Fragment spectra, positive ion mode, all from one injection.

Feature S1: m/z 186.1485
186.1487 | 100 [C10H20NO2+ precursor];
100.9671 | 27;
58.0652 | 20 [C3H8N+];
95.0857 | 15 [C7H11+ (C3H9NO2 lost)];
141.9926 | 12;
57.0699 | 11 [C4H9+];
81.0467 | 7
ID: Composition C10H20NO2+; not identified further. Estimated probability 1.00. The spectrum may be mixed. Elutes at 4.0 min. Collision energy 50.

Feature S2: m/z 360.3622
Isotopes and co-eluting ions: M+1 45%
91.0543 | 100 [C7H7+];
360.3622 | 72 [C25H46N+ precursor];
58.0651 | 40 [C3H8N+];
96.0319 | 38;
180.1536 | 37;
334.8926 | 32
ID: [M]+ of C25H46N; probably Cetalkonium, CCCCCCCCCCCCCCCC[N+](C)(C)Cc1ccccc1 or a near isomer. Estimated probability 0.90. Elutes at 3.8 min. Collision energy 50.
Chance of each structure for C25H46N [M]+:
Cetalkonium, CCCCCCCCCCCCCCCC[N+](C)(C)Cc1ccccc1 0.49
other 0.51

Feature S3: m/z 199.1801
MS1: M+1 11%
74.0963 | 100 [C4H12N+];
100.0755 | 33 [C5H10NO+ (C6H13N lost)];
199.1816 | 21 [C11H23N2O+ precursor];
159.1988 | 19
ID: Likely formula C11H22N2O ([M+H]+, ion C11H23N2O+). Likely class: Organic carbonic acids and derivatives. Estimated probability 0.88. Elutes at 3.9 min. Collision energy 50.
Chance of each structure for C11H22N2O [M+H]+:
3-cyclohexyl-1,1-diethylurea, CCN(CC)C(=O)NC1CCCCC1 0.40
other 0.60

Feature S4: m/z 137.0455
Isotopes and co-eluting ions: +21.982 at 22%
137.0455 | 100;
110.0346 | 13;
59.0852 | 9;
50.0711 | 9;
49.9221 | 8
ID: Likely formula C5H4N4O ([M+H]+, ion C5H5N4O+). Elutes at 3.8 min. Collision energy 50.

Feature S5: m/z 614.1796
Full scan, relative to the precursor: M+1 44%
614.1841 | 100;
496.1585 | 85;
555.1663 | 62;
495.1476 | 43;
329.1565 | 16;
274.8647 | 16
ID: Tentative formulas, best first: C29H32N3O10S+ 0.13. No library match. Elutes at 3.9 min. Collision energy 50.

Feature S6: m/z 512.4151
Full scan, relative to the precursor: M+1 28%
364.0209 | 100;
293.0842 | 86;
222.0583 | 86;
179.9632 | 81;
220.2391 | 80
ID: Ion formula probably C26H58NO8+. A better scan would help confirm this. Much of the strong signal is not assigned to this ion. Elutes at 3.8 min. Collision energy 50.

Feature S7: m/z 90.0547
44.0494 | 100 [C2H6N+ (CH2O2 lost)];
72.0809 | 33;
45.0715 | 10
ID: Likely formula C3H7NO2 ([M+H]+, ion C3H8NO2+). Estimated probability 0.83. Elutes at 3.9 min. Collision energy 50.
Chance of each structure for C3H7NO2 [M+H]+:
Alanine, CC(N)C(=O)O 0.14
beta-Alanine, NCCC(=O)O 0.04
Sarcosine, CNCC(=O)O 0.04
other 0.78

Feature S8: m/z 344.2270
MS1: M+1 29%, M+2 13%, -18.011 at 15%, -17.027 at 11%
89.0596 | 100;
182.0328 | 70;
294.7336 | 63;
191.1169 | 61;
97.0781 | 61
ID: Ion formula probably C14H34NO8+. A better scan would help confirm this. Much of the strong signal is not assigned to this ion. Elutes at 3.9 min. Collision energy 50.

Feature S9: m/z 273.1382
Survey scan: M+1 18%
180.0803 | 100 [C13H10N+ (C6H7N lost)];
167.0728 | 41 [C12H9N+•];
181.9504 | 38;
86.8723 | 36
ID: Composition C19H17N2+; not identified further. A better scan would help confirm this. Estimated probability 0.94. Elutes at 3.9 min. Collision energy 50.
Chance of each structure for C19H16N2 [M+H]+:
N,N'-diphenylbenzenecarboximidamide, c1ccc(N=C(Nc2ccccc2)c2ccccc2)cc1 0.12
N-(benzhydrylideneamino)aniline, c1ccc(NN=C(c2ccccc2)c2ccccc2)cc1 0.03
other 0.85

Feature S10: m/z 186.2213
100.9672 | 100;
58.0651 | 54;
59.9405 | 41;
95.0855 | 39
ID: Composition C12H28N+; not identified further. The spectrum may be mixed. Elutes at 3.9 min. Collision energy 50.

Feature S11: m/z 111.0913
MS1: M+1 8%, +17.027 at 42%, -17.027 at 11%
111.0916 | 100 [C6H11N2+ precursor];
70.0653 | 17 [C4H8N+ (C2H3N lost)];
77.0503 | 3
ID: Composition C6H11N2+; not identified further. A better scan would help confirm this. Estimated probability 0.98. Elutes at 3.9 min. Collision energy 50.

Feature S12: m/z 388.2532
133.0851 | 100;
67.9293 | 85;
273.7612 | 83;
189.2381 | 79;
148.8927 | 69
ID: [M+NH4]+ of C16H34O9; best candidate, uncertain: Octaethylene glycol, OCCOCCOCCOCCOCCOCCOCCOCCO. Much of the strong signal is not assigned to this ion. Elutes at 3.9 min. Collision energy 50.

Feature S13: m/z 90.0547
44.0494 | 100 [C2H6N+ (CH2O2 lost)];
72.0809 | 29;
67.8910 | 13
ID: Likely formula C3H7NO2 ([M+H]+, ion C3H8NO2+). Estimated probability 0.83. Elutes at 3.9 min. Collision energy 50.
Chance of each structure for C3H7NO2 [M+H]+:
Alanine, CC(N)C(=O)O 0.14
Sarcosine, CNCC(=O)O 0.03
other 0.83

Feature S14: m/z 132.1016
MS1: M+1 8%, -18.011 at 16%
86.0963 | 100 [C5H12N+ (CH2O2 lost)];
132.1017 | 12 [C6H14NO2+ precursor];
44.0496 | 9 [C2H6N+ (C4H8O2 lost)];
69.0699 | 7 [C5H9+ (CH5NO2 lost)]
ID: [M+H]+ of C6H13NO2; probably Leucine, CC(C)CC(N)C(=O)O or a near isomer. Estimated probability 0.82. Elutes at 3.9 min. Collision energy 50.
Chance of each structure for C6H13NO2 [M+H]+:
Leucine, CC(C)CC(N)C(=O)O 0.82
other 0.18

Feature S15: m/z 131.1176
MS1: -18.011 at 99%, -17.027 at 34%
131.1178 | 100 [C6H15N2O+ precursor];
44.0495 | 38 [C2H6N+ (C4H9NO lost)];
100.0757 | 31 [C5H10NO+ (CH5N lost)];
95.0070 | 20;
85.0764 | 17 [C4H9N2+ (C2H6O lost)];
44.9953 | 17
ID: Likely formula C6H14N2O ([M+H]+, ion C6H15N2O+). Estimated probability 0.87. Elutes at 3.9 min. Collision energy 50.
Chance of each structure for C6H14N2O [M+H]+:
1-Piperazineethanol, OCCN1CCNCC1 0.07
N,N-dimethyl-3-(methylamino)propanamide, CNCCC(=O)N(C)C 0.03
other 0.90

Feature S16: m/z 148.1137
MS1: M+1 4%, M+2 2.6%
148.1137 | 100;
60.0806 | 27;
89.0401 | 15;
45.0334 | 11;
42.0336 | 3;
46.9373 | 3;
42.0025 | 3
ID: Precursor loses C3H9N to 89.0401. By mass alone: 60.0806 C3H10N+, 42.0336 C2H4N+. No formula scored well. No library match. Elutes at 3.9 min. Collision energy 50.

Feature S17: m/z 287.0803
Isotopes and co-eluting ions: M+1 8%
180.0806 | 100;
177.0673 | 92 [C7H14O3P+];
97.0047 | 56 [CH6O3P+];
152.1372 | 32
ID: Ion formula probably C9H21O6P2+. A better scan would help confirm this. Estimated probability 0.81. Elutes at 3.9 min. Collision energy 50.

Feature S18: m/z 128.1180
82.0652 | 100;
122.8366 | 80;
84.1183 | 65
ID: Likely formula C6H13N3 ([M+H]+, ion C6H14N3+). Elutes at 3.9 min. Collision energy 50.

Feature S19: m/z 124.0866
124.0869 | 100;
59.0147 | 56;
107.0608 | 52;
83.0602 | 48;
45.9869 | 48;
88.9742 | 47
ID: Composition C6H10N3+; not identified further. The spectrum may be mixed. Elutes at 3.9 min. Collision energy 50.

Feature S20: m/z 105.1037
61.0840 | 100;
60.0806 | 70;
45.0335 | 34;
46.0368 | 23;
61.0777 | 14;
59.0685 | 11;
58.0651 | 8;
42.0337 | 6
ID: By mass alone: 60.0806 C3H10N+, 58.0651 C3H8N+, 45.0335 C2H5O+. No formula scored well. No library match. The spectrum may be mixed. Elutes at 3.9 min. Collision energy 50.

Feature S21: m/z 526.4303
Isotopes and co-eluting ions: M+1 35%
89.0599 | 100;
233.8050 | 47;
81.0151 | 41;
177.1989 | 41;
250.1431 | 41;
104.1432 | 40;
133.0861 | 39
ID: Ion formula probably C27H60NO8+. A better scan would help confirm this. Elutes at 3.9 min. Collision energy 50.

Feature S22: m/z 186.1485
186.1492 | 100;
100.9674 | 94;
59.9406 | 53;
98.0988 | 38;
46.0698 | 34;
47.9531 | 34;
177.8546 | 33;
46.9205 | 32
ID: Ion formula probably C10H20NO2+. A better scan would help confirm this. Much of the strong signal is not assigned to this ion. The spectrum may be mixed. Elutes at 3.9 min. Collision energy 50.

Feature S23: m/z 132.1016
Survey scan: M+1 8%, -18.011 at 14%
86.0963 | 100 [C5H12N+ (CH2O2 lost)];
132.1025 | 20 [C6H14NO2+ precursor];
44.0493 | 8 [C2H6N+ (C4H8O2 lost)];
118.8889 | 7;
94.0741 | 7
ID: Likely formula C6H13NO2 ([M+H]+, ion C6H14NO2+). Estimated probability 0.88. Elutes at 3.9 min. Collision energy 50.
Chance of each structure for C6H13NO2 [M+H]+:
Leucine, CC(C)CC(N)C(=O)O 0.24
other 0.76

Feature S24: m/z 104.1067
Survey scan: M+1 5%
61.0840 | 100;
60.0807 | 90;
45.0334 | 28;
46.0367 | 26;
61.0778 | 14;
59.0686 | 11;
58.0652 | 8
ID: Best structure, with high confidence: Choline, C[N+](C)(C)CCO (C5H14NO, [M]+). Much of the strong signal is not assigned to this ion. Elutes at 3.9 min. Collision energy 50.

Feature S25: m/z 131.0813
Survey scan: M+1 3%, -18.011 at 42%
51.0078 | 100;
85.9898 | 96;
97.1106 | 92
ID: Ion formula probably C5H11N2O2+. A better scan would help confirm this. Elutes at 3.8 min. Collision energy 50.

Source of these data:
Mass spectrometer: Thermo Orbitrap Exploris 240
Run type: pooled QC
Run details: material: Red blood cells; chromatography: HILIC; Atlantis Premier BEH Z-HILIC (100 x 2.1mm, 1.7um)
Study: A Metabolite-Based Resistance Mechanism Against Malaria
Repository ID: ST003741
